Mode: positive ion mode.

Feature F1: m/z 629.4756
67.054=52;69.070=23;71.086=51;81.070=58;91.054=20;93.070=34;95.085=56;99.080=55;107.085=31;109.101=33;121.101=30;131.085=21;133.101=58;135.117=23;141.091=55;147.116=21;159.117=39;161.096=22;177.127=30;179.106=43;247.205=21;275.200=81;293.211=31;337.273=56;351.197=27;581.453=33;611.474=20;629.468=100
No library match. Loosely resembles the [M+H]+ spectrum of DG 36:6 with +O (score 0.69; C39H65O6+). Ranked ion formulas (unconfirmed): C39H65O6+ 0.83. If C39H65O6+: fragment formulas: 337.273 C21H37O3+, 293.211 C18H29O3+, 275.200 C18H27O2+, 247.205 C17H27O+, 179.106 C11H15O2+, 177.127 C12H17O+, 161.096 C11H13O+, 159.117 C12H15+, 147.116 C11H15+, 141.091 C8H13O2+, 135.117 C10H15+, 133.101 C10H13+, 131.085 C10H11+, 109.101 C8H13+, 107.085 C8H11+, 99.080 C6H11O+, 95.085 C7H11+, 93.070 C7H9+, 91.054 C7H7+, 81.070 C6H9+, 71.086 C5H11+, 69.070 C5H9+, 67.054 C5H7+. Retention time: 9.1 min.

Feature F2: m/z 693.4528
57.070=22 C4H9+;59.049=15 C3H7O+;67.054=17 C5H7+;69.070=22 C5H9+;71.085=25 C5H11+;81.070=27 C6H9+;83.085=25 C6H11+;85.101=15 C6H13+;95.085=32 C7H11+;97.101=34 C7H13+;107.085=14 C8H11+;109.101=20 C8H13+;125.096=37 C8H13O+;189.112=26 C9H17O4+;211.094=91 C9H16NaO4+;227.127=46 C12H19O4+;282.278=54;313.272=14;340.293=12;353.229=70 C18H34NaO5+;354.233=61 C27H30+•;355.235=13;409.255=30 C21H38NaO6+;410.258=36;437.213=61 C21H34NaO8+;505.349=100 C28H50NaO6+;506.353=18;551.501=14
Ion formula probably C37H66NaO10+. Retention time: 9.1 min.

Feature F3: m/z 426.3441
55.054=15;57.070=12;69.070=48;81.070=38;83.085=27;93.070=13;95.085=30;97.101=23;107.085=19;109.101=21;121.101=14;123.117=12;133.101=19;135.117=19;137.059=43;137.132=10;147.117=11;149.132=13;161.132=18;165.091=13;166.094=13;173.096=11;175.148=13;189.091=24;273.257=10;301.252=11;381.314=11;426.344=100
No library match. Formula: undetermined. Small ions: 165.091 C10H13O2+, 161.132 C12H17+, 149.132 C11H17+, 147.117 C11H15+, 137.132 C10H17+, 137.059 C8H9O2+, 135.117 C10H15+, 133.101 C10H13+, 123.117 C9H15+, 109.101 C8H13+, 107.085 C8H11+, 97.101 C7H13+, 95.085 C7H11+, 93.070 C7H9+, 83.085 C6H11+, 81.070 C6H9+, 69.070 C5H9+, 57.070 C4H9+, 55.054 C4H7+. Retention time: 9.1 min.

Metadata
Source: Alternaria
Acquired on: Q Exactive
Run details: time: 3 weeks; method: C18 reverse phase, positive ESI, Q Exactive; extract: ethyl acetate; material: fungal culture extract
Dataset: Chemical and Genetic Fungal Diversity
